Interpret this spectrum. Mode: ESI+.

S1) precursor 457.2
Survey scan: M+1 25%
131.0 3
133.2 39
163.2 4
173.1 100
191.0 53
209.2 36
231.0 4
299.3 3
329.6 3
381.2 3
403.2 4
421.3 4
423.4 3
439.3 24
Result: Tentative composition C22H33O10+. This spectrum alone may not be enough to confirm it. RT 22.6 min. CE 35.

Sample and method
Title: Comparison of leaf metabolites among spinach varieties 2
